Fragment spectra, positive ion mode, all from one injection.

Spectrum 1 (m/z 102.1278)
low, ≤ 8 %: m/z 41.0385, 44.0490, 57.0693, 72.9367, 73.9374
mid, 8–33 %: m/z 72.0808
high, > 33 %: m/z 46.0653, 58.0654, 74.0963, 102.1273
Likely Triethylamine, CCN(CC)CC (C6H15N, [M+H]+). Class: Organonitrogen compounds.
Peak assignments: 41.0385 C3H5+ (C3H11N lost); 46.0653 C2H8N+ (C4H8 lost); 57.0693 C4H9+ (C2H7N lost); 58.0654 C3H8N+ (C3H8 lost); 72.0808 C4H10N+ (C2H6 lost); 74.0963 C4H12N+ (C2H4 lost); 102.1273 C6H16N+ precursor
Chance of each structure for C6H15N [M+H]+: Triethylamine, CCN(CC)CC: 0.80; none of these: 0.20

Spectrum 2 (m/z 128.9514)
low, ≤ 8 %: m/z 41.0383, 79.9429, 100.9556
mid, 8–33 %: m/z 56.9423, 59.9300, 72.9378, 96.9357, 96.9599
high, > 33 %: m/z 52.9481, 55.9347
Likely inorganic or metal-containing ion.

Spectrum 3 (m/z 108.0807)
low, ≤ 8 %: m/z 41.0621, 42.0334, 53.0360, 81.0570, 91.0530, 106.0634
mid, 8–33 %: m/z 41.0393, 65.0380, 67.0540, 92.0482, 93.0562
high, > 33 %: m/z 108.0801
Ion formula probably C7H10N+. This spectrum alone may not be enough to confirm it.
Peak assignments: 41.0393 C3H5+ (C4H5N lost); 42.0334 C2H4N+ (C5H6 lost); 65.0380 C5H5+ (C2H5N lost); 67.0540 C5H7+ (C2H3N lost); 93.0562 C6H7N+•; 108.0801 C7H10N+ precursor

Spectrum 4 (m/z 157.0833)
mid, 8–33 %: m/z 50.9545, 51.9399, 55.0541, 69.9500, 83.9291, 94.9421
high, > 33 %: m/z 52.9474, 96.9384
Likely inorganic or metal-containing ion.

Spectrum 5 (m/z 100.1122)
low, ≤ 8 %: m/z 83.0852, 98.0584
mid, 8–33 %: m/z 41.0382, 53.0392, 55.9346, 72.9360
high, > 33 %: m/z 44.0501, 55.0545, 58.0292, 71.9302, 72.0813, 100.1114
Ion C6H14N+, likely [M+H]+ of C6H13N; structure open.
Peak assignments: 41.0382 C3H5+ (C3H9N lost); 44.0501 C2H6N+ (C4H8 lost); 53.0392 C4H5+ (C2H9N lost); 55.0545 C4H7+ (C2H7N lost); 72.0813 C4H10N+ (C2H4 lost); 83.0852 C6H11+ (NH3 lost); 100.1114 C6H14N+ precursor
Chance of each structure for C6H13N [M+H]+: CC1CCCCN1: 0.13; Cyclohexylamine, NC1CCCCC1: 0.06; 2,5-dimethylpyrrolidine, CC1CCC(C)N1: 0.03; none of these: 0.78

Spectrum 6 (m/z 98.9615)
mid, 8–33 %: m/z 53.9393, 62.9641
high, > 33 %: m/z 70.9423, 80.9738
Likely inorganic or metal-containing ion.

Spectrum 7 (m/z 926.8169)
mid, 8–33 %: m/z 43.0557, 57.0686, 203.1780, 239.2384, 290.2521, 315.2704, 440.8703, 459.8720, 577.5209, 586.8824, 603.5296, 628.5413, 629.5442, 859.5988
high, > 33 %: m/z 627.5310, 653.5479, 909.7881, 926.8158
Composition C59H108NO6+; not identified further.

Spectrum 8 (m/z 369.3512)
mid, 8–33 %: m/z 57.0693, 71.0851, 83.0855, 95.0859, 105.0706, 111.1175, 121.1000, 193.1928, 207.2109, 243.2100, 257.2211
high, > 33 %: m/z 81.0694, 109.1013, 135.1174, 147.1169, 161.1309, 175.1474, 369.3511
[M+H-H2O]+ of C27H46O; best candidate, uncertain: Cholesterol, CC(C)CCCC(C)C1CCC2C3CC=C4CC(O)CCC4(C)C3CCC12C. Class: Steroids and steroid derivatives.
Peak assignments: 57.0693 C4H9+; 71.0851 C5H11+; 81.0694 C6H9+; 83.0855 C6H11+; 95.0859 C7H11+; 109.1013 C8H13+; 111.1175 C8H15+; 121.1000 C9H13+; 135.1174 C10H15+; 147.1169 C11H15+; 175.1474 C13H19+; 207.2109 C15H27+; 243.2100 C18H27+; 369.3511 C27H45+ precursor
Chance of each structure for C27H46O [M+H-H2O]+: Cholesterol, CC(C)CCCC(C)C1CCC2C3CC=C4CC(O)CCC4(C)C3CCC12C: 0.59; none of these: 0.41

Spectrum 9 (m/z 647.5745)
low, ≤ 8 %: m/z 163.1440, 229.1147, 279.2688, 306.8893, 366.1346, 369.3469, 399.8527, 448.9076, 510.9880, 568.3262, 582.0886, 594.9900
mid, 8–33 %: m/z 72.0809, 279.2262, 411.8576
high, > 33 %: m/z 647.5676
Fragments with one fitting formula: 163.1440 C7H19N2O2+, 72.0809 C4H10N+.

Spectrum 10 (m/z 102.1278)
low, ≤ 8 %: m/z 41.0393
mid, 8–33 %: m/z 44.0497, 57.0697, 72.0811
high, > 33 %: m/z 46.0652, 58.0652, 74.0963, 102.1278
Likely Triethylamine, CCN(CC)CC (C6H15N, [M+H]+). Class: Organonitrogen compounds.
Peak assignments: 44.0497 C2H6N+ (C4H10 lost); 46.0652 C2H8N+ (C4H8 lost); 57.0697 C4H9+ (C2H7N lost); 58.0652 C3H8N+ (C3H8 lost); 72.0811 C4H10N+ (C2H6 lost); 74.0963 C4H12N+ (C2H4 lost); 102.1278 C6H16N+ precursor
Chance of each structure for C6H15N [M+H]+: Triethylamine, CCN(CC)CC: 0.80; none of these: 0.20

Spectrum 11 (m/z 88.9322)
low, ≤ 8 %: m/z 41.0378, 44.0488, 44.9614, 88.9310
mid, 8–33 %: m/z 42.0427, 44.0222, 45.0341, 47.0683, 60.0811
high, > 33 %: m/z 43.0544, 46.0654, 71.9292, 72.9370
Probably not a sample metabolite as such: iron adduct ion, FeHO2+.

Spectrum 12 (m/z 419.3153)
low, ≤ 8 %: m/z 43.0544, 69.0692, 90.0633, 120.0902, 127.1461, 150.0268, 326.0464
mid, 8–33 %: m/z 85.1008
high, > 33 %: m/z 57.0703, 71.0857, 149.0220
Ion formula probably C26H43O4+. This spectrum alone may not be enough to confirm it.
Peak assignments: 43.0544 C3H7+; 57.0703 C4H9+; 69.0692 C5H9+; 71.0857 C5H11+; 85.1008 C6H13+; 149.0220 C8H5O3+

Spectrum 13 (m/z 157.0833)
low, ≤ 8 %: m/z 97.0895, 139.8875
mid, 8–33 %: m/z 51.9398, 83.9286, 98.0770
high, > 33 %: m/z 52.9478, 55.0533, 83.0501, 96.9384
Likely inorganic or metal-containing ion.

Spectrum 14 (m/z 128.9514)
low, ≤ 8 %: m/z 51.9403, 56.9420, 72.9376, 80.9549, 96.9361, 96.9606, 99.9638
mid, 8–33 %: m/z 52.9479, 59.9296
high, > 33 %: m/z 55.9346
Likely inorganic or metal-containing ion.

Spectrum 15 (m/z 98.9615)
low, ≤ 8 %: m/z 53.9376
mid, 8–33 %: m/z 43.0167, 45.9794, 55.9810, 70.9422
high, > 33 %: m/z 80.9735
Likely inorganic or metal-containing ion.

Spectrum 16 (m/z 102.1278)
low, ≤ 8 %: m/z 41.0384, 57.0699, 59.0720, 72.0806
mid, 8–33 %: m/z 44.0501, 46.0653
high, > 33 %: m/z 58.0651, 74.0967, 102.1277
Likely Triethylamine, CCN(CC)CC (C6H15N, [M+H]+). Class: Organonitrogen compounds.
Peak assignments: 41.0384 C3H5+ (C3H11N lost); 44.0501 C2H6N+ (C4H10 lost); 46.0653 C2H8N+ (C4H8 lost); 57.0699 C4H9+ (C2H7N lost); 58.0651 C3H8N+ (C3H8 lost); 72.0806 C4H10N+ (C2H6 lost); 74.0967 C4H12N+ (C2H4 lost); 102.1277 C6H16N+ precursor
Chance of each structure for C6H15N [M+H]+: Triethylamine, CCN(CC)CC: 0.80; none of these: 0.20

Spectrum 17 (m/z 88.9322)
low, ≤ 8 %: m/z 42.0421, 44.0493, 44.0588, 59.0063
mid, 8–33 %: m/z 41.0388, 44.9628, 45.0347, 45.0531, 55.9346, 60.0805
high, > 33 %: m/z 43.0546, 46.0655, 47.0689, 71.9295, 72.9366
Probably not a sample metabolite as such: iron adduct ion, FeHO2+.

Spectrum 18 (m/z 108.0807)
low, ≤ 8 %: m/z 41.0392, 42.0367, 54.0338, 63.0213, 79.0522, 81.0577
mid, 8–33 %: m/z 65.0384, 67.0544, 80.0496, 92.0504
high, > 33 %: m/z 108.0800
Composition C7H10N+; not identified further. Class: Pyridines and derivatives.
Peak assignments: 41.0392 C3H5+ (C4H5N lost); 54.0338 C3H4N+ (C4H6 lost); 65.0384 C5H5+ (C2H5N lost); 67.0544 C5H7+ (C2H3N lost); 80.0496 C5H6N+ (C2H4 lost); 108.0800 C7H10N+ precursor

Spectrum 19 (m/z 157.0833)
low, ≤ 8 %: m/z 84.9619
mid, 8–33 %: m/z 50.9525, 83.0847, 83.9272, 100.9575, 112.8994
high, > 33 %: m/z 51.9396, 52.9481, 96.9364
Likely inorganic or metal-containing ion.

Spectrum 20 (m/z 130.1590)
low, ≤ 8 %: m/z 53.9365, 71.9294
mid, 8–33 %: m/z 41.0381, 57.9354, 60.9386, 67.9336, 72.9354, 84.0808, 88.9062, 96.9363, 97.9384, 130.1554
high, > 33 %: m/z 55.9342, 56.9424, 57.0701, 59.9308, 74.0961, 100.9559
Composition C8H20N+; not identified further. Much of the strong signal is not assigned to this ion.

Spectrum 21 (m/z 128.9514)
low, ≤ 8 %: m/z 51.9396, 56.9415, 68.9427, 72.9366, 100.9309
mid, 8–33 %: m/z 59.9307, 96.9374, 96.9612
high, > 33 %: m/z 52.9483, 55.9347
Likely inorganic or metal-containing ion.

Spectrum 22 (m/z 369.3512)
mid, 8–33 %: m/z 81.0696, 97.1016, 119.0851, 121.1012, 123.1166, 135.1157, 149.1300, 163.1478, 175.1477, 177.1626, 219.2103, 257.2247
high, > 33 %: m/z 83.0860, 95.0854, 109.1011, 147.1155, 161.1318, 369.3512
Likely Cholesterol, CC(C)CCCC(C)C1CCC2C3CC=C4CC(O)CCC4(C)C3CCC12C or a close isomer (C27H46O, [M+H-H2O]+).
Peak assignments: 81.0696 C6H9+; 83.0860 C6H11+; 95.0854 C7H11+; 97.1016 C7H13+; 109.1011 C8H13+; 119.0851 C9H11+; 121.1012 C9H13+; 123.1166 C9H15+; 135.1157 C10H15+; 147.1155 C11H15+; 161.1318 C12H17+; 163.1478 C12H19+; 175.1477 C13H19+; 177.1626 C13H21+; 219.2103 C16H27+; 257.2247 C19H29+; 369.3512 C27H45+ precursor
Chance of each structure: Cholesterol, CC(C)CCCC(C)C1CCC2C3CC=C4CC(O)CCC4(C)C3CCC12C as [M+H-H2O]+: 0.25; CC(C)CCCC(C)C1CC2C3CC=C4CC(O)CCC4(C)C3CCC2(C)C1 as [M+H-H2O]+: 0.11; CCCCCCC(C)C1CCC2C3CC=C4CC(O)CCC4(C)C3CCC12C as [M+H-H2O]+: 0.10; CC(C)CCCC(C)C1CCC2C3C(O)CC4=CCCCC4(C)C3CCC12C as [M+H-H2O]+: 0.06; 9,10-seco-5,7,10(19)-cholestatriene, C=C1CCCCC1=CC=C1CCCC2(C)C1CCC2C(C)CCCC(C)C as [M+H]+: 0.05; none of these: 0.43

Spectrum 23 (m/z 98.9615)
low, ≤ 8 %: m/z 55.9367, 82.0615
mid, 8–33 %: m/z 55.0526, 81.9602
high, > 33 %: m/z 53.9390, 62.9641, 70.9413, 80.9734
Likely inorganic or metal-containing ion.

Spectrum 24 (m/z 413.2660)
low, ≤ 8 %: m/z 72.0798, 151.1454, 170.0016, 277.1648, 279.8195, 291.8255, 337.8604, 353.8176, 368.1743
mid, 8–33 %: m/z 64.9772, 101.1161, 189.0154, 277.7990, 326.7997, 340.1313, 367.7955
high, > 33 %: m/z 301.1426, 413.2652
Composition C24H38NaO4+; not identified further.

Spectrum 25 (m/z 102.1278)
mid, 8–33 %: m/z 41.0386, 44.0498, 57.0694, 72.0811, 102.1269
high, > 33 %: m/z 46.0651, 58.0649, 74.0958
Likely Triethylamine, CCN(CC)CC (C6H15N, [M+H]+). Class: Organonitrogen compounds.
Peak assignments: 41.0386 C3H5+ (C3H11N lost); 44.0498 C2H6N+ (C4H10 lost); 46.0651 C2H8N+ (C4H8 lost); 57.0694 C4H9+ (C2H7N lost); 58.0649 C3H8N+ (C3H8 lost); 72.0811 C4H10N+ (C2H6 lost); 74.0958 C4H12N+ (C2H4 lost); 102.1269 C6H16N+ precursor
Chance of each structure for C6H15N [M+H]+: Triethylamine, CCN(CC)CC: 0.80; none of these: 0.20

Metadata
Source: Homo sapiens
Acquired on: 6545 Q-TOF LC/MS
Project: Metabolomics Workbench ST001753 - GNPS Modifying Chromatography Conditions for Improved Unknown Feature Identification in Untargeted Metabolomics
